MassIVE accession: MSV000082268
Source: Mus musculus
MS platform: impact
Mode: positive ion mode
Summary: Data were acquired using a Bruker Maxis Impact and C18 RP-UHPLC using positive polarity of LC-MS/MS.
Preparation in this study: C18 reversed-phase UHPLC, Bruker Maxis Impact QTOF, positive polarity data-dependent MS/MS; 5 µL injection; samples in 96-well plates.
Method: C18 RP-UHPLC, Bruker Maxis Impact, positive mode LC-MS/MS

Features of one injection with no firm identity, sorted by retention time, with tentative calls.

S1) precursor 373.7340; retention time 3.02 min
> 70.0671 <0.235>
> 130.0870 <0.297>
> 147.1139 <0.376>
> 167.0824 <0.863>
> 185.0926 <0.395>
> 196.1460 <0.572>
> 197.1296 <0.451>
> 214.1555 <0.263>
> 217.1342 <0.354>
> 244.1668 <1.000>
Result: Unknown.

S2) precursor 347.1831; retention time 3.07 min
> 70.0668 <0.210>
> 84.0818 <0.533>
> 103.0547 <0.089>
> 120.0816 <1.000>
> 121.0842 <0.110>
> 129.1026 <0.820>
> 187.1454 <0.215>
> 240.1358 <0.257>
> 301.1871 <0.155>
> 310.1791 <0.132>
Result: Fragments with one fitting formula: 129.1026 C6H13N2O+, 103.0547 C8H7+.

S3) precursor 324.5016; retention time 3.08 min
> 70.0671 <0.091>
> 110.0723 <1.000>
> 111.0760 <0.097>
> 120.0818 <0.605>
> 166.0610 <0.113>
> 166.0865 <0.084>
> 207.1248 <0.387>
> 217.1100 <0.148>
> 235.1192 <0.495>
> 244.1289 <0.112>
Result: Unassigned.

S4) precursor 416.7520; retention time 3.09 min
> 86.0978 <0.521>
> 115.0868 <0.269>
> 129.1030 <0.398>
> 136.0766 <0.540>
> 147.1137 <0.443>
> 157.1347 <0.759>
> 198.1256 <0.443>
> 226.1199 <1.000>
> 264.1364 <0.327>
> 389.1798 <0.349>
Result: Fragments with one fitting formula: 115.0868 C5H11N2O+.

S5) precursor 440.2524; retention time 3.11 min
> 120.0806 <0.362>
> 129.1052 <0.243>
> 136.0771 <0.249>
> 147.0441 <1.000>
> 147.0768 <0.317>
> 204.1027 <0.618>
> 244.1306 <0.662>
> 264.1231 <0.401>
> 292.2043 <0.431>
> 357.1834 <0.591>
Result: Ion C25H34N3O4+, likely [M+H]+ of C25H33N3O4; structure open. This scan alone may not settle the call. Estimated probability 0.88.
Fragment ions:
- 292.2043: C21H26N+
- 264.1231: C14H18NO4+
- 147.0768: C5H11N2O3+
- 147.0441: C9H7O2+
- 120.0806: C8H10N+

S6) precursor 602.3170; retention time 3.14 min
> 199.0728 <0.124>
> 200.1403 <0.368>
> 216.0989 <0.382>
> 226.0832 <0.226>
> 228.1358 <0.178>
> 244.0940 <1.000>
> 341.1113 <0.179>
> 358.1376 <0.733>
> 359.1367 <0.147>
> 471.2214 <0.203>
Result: No confident match or formula.

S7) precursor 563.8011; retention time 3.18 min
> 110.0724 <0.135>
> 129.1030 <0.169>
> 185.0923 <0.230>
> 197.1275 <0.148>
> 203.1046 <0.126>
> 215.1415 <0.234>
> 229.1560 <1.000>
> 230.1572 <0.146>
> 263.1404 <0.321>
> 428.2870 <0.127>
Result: Not annotated.

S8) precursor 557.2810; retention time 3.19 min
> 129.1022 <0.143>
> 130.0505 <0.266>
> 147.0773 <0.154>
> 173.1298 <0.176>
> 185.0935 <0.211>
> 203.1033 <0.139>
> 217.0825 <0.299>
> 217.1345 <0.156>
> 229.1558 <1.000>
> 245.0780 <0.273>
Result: Fragments with one fitting formula: 129.1022 C6H13N2O+. Formula candidates: C28H42N2NaO8+ (75% of fragment height).

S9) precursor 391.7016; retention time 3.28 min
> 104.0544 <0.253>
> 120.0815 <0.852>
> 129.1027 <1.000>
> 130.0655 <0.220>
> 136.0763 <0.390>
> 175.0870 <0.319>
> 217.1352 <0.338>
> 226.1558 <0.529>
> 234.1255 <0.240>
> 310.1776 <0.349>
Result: Fragments with one fitting formula: 130.0655 C9H8N+. Commonly read as 130.0655 (indole methylene), though other structures fit.

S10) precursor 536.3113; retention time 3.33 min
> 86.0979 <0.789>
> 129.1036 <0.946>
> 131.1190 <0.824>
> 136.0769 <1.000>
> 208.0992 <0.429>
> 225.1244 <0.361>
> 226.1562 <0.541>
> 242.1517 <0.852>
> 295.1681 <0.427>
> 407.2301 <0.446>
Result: No confident match or formula.

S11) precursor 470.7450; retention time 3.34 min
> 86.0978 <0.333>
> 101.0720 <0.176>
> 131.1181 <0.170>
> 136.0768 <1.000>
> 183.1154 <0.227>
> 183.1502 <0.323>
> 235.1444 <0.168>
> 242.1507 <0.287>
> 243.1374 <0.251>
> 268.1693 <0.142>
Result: Fragments with one fitting formula: 131.1181 C6H15N2O+.

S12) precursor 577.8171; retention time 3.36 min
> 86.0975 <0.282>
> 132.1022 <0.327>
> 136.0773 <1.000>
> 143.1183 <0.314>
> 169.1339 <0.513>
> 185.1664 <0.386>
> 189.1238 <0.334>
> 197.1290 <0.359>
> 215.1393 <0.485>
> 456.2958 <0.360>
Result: Fragments with one fitting formula: 169.1339 C9H17N2O+, 132.1022 C6H14NO2+.

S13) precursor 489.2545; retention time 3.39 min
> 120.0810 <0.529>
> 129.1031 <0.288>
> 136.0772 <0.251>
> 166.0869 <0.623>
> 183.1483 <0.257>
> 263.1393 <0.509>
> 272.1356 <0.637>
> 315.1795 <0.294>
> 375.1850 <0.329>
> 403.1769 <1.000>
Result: Fragments with one fitting formula: 120.0810 C8H10N+. Commonly read as 120.0810 (phenylalanine immonium), though other structures fit.

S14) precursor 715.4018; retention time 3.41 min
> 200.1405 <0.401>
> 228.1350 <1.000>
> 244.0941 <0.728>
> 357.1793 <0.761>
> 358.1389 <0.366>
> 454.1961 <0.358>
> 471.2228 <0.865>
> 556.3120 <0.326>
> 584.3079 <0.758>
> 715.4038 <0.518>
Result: Formula candidates: C39H56N4NaO7+ (96% of fragment height).

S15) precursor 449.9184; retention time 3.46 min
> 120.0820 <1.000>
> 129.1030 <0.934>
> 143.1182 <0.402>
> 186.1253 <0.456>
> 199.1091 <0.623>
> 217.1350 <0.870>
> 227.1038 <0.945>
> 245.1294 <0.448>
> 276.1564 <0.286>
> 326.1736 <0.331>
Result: Fragments with one fitting formula: 143.1182 C7H15N2O+.

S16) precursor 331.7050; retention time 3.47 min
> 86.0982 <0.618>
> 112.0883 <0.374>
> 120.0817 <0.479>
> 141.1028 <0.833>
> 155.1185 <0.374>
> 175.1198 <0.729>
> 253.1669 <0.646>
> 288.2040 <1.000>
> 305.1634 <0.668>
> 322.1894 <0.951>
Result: No annotation.

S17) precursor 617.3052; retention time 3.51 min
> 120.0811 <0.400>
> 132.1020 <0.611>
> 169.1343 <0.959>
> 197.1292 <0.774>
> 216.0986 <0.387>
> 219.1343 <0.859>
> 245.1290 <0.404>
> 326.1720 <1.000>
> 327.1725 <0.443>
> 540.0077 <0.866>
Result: Fragments with one fitting formula: 132.1020 C6H14NO2+, 120.0811 C8H10N+. Commonly read as 120.0811 (phenylalanine immonium), though other structures fit.

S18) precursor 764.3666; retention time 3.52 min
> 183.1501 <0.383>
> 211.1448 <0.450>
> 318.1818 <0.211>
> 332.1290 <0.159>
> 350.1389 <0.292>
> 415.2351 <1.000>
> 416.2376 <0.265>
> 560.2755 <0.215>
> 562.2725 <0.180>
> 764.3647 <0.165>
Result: Best ion formula, uncertain: C35H54N7O10S+. Estimated probability 0.69.
Structure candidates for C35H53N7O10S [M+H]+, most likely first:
- CC(C)CC(NC(=O)C1CCCN1C(=O)C(CCS(C)=O)NC(=O)C(NC(=O)C(N)C(C)O)C(C)O)C(=O)NC(Cc1c[nH]c2ccccc12)C(=O)O (in silico) (11%)
- CCC(C)C(NC(=O)C1CCCN1C(=O)C(CCS(C)=O)NC(=O)C(NC(=O)C(N)C(C)O)C(C)O)C(=O)NC(Cc1c[nH]c2ccccc12)C(=O)O (in silico) (4%)
- other (85%)

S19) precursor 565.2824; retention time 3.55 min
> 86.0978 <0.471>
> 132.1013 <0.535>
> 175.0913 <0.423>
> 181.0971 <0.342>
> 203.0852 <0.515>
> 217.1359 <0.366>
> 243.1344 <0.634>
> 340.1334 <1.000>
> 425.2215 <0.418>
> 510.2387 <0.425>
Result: Not annotated.

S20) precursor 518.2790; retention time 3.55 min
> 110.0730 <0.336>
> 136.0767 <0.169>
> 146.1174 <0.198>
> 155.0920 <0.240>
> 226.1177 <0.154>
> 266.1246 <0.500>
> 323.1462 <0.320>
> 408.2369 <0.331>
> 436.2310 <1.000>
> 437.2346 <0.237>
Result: Fragments with one fitting formula: 155.0920 C6H11N4O+, 146.1174 C7H16NO2+.

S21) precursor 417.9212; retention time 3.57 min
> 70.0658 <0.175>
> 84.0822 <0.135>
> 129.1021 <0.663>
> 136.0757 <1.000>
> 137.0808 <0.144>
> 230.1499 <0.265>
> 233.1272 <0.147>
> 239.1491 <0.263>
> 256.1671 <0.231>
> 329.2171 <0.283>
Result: Fragments with one fitting formula: 136.0757 C8H10NO+, 129.1021 C6H13N2O+. Commonly read as 136.0757 (tyrosine immonium), though other structures fit.

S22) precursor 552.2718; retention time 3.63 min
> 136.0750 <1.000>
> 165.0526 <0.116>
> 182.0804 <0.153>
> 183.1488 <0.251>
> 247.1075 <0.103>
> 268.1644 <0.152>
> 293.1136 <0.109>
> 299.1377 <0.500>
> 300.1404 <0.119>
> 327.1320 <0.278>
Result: Formula candidates: C27H42N3O7S+ (93% of fragment height).

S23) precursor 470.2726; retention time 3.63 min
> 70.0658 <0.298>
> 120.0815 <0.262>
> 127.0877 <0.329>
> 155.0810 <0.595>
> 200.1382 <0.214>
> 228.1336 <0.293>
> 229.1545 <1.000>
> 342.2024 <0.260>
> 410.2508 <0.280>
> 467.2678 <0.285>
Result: Mass differences fit C2H4O2 to 410.2508. Fragments with one fitting formula: 155.0810 C7H11N2O2+.

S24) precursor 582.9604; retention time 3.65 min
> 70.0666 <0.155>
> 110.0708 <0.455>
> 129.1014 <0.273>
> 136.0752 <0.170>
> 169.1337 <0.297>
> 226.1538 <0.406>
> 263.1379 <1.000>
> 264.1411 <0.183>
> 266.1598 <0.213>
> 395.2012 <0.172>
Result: Fragments with one fitting formula: 169.1337 C9H17N2O+, 136.0752 C8H10NO+, 110.0708 C5H8N3+. Commonly read as 136.0752 (tyrosine immonium), 110.0708 (histidine immonium), though other structures fit.

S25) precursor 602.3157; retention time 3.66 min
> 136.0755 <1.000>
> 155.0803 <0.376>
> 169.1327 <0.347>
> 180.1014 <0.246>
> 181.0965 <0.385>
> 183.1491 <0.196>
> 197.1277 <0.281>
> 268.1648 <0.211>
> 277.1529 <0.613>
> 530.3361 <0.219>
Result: Ion C30H44N5O8+, likely [M+H]+ of C30H43N5O8; structure open. This scan alone may not settle the call. Estimated probability 0.84.
Structure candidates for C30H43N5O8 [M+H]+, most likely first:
- COC(=O)C(Cc1ccccc1)NC(=O)C1CCCN1C(=O)C(CCC(=O)O)NC(=O)C(NC(=O)C1CCCN1)C(C)C (in silico) (18%)
- other (82%)
Fragment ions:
- 268.1648: C13H22N3O3+
- 197.1277: C10H17N2O2+
- 183.1491: C10H19N2O+
- 181.0965: C9H13N2O2+
- 180.1014: C10H14NO2+
- 169.1327: C9H17N2O+
- 136.0755: C8H10NO+

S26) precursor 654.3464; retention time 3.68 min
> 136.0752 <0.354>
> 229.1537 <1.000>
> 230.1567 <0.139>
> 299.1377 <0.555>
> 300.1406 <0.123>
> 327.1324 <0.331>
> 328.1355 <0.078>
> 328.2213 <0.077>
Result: Ion C34H48N5O8+, likely [M+H]+ of C34H47N5O8; structure open. Class: Carboxylic acids and derivatives. This scan alone may not settle the call. Estimated probability 0.90.
Structure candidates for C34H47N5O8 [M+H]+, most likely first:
- CC(C)CC(NC(=O)C1CCCN1C(=O)C(NC(=O)C(Cc1ccc(O)cc1)NC(=O)C(N)Cc1ccc(O)cc1)C(C)C)C(=O)O (16%)
- CCC(C)C(NC(=O)C1CCCN1C(=O)C(NC(=O)C(Cc1ccc(O)cc1)NC(=O)C(N)Cc1ccc(O)cc1)C(C)C)C(=O)O (in silico) (3%)
- other (81%)
Fragment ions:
- 328.2213: C16H30N3O4+
- 327.1324: C18H19N2O4+
- 299.1377: C17H19N2O3+
- 229.1537: C11H21N2O3+
- 136.0752: C8H10NO+

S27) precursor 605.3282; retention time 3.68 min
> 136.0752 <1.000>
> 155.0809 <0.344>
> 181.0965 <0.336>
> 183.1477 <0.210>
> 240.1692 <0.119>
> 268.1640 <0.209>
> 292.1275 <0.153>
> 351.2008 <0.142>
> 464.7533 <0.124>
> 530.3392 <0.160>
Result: Fragments with one fitting formula: 155.0809 C7H11N2O2+, 136.0752 C8H10NO+. Commonly read as 136.0752 (tyrosine immonium), though other structures fit.

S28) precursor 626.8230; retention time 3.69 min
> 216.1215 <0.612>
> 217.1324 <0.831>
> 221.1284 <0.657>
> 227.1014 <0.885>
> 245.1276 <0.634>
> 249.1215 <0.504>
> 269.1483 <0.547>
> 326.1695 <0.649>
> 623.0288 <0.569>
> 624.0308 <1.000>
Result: No annotation.

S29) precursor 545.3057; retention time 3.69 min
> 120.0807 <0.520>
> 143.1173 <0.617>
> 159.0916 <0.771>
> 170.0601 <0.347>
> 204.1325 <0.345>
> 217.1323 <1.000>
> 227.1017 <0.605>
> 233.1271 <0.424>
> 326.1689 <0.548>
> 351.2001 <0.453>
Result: Ion C27H41N6O6+, likely [M+H]+ of C27H40N6O6; structure open. This scan alone may not settle the call. Estimated probability 0.80.
Structure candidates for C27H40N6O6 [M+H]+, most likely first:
- CC(C)CC(NC(=O)C(NC(=O)C(CCC(N)=O)NC(=O)C(N)Cc1c[nH]c2ccccc12)C(C)C)C(=O)O (in silico) (9%)
- CCC(C)C(NC(=O)C(NC(=O)C(CCC(N)=O)NC(=O)C(N)Cc1c[nH]c2ccccc12)C(C)C)C(=O)O (in silico) (5%)
- other (86%)
Fragment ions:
- 233.1271: C13H17N2O2+
- 227.1017: C10H15N2O4+
- 217.1323: C13H17N2O+
- 170.0601: C11H8NO+
- 159.0916: C10H11N2+
- 143.1173: C7H15N2O+
- 120.0807: C8H10N+

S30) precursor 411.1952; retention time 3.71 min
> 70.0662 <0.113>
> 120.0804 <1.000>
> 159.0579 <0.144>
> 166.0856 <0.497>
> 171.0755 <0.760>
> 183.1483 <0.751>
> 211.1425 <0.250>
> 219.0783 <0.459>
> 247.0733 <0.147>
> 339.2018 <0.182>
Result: Fragments with one fitting formula: 171.0755 C7H11N2O3+, 120.0804 C8H10N+. Commonly read as 120.0804 (phenylalanine immonium), though other structures fit.

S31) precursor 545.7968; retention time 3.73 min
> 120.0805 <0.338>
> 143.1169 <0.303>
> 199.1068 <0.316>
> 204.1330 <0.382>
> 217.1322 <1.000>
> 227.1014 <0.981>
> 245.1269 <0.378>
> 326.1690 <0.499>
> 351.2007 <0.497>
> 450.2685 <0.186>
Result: Fragments with one fitting formula: 120.0805 C8H10N+. Commonly read as 120.0805 (phenylalanine immonium), though other structures fit.

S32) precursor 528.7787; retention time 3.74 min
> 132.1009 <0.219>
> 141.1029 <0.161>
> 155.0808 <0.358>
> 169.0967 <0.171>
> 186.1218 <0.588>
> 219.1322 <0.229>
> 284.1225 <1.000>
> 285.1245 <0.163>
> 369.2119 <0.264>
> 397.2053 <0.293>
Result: Fragments with one fitting formula: 169.0967 C8H13N2O2+.

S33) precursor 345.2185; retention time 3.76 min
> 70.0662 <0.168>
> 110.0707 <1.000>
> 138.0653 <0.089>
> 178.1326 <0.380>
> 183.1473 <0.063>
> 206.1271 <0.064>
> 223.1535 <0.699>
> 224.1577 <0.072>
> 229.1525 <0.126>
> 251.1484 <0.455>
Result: Reads as magnesium adduct ion (MgC13H34N2O5Na+). Estimated probability 0.51.

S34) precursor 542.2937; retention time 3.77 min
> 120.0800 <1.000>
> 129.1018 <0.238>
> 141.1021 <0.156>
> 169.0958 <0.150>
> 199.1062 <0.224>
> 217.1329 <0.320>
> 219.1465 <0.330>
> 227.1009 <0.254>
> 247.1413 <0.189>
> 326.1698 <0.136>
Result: Fragments with one fitting formula: 141.1021 C7H13N2O+, 129.1018 C6H13N2O+, 120.0800 C8H10N+. Commonly read as 120.0800 (phenylalanine immonium), though other structures fit.
